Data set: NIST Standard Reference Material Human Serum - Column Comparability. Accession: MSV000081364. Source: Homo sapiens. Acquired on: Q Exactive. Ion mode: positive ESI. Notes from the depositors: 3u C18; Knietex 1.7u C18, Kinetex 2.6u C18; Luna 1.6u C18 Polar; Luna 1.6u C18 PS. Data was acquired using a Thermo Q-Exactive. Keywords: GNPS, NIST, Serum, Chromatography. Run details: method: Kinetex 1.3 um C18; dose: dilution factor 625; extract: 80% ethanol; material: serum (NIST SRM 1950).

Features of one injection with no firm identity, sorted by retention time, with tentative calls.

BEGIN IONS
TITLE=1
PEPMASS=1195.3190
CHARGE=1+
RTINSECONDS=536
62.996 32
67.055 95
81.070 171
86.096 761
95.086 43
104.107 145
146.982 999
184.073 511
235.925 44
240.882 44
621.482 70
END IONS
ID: No annotation.

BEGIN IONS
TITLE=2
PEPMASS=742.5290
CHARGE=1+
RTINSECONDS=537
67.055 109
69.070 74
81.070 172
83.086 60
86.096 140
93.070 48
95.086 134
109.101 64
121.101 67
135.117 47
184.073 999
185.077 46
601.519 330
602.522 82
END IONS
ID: No annotation.

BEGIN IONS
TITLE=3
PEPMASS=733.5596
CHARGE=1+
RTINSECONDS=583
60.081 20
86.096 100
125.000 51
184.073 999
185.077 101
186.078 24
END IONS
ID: Candidate ion formulas, none certain: C38H78N4O7P+ 0.08.

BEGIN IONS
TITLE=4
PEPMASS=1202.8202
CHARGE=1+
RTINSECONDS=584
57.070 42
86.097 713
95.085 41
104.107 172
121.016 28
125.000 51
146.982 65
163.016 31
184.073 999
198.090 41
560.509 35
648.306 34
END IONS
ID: Unassigned.

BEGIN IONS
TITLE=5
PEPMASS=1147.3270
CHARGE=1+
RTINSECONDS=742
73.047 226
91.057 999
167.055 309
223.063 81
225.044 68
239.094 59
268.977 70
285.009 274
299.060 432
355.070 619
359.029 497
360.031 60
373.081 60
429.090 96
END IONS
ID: Likely siloxane background ion. Estimated probability 0.95.

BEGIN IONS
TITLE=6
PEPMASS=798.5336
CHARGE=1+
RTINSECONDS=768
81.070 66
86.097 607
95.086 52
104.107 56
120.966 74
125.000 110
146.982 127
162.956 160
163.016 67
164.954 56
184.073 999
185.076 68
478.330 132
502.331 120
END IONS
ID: Not annotated.

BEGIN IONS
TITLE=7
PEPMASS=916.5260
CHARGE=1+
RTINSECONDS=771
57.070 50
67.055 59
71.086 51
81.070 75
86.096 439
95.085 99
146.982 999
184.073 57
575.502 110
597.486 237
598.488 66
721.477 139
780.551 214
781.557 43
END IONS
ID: No annotation.

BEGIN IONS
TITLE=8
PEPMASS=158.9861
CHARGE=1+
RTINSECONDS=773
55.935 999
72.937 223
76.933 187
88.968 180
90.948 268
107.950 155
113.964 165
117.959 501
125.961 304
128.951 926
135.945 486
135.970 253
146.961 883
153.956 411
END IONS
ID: Likely inorganic or metal-containing ion. Estimated probability 0.80.

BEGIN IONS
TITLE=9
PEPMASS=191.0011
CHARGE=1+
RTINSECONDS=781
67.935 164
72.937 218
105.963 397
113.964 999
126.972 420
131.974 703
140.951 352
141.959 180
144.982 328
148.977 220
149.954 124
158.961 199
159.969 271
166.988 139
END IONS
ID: Likely inorganic or metal-containing ion. Estimated probability 0.80.
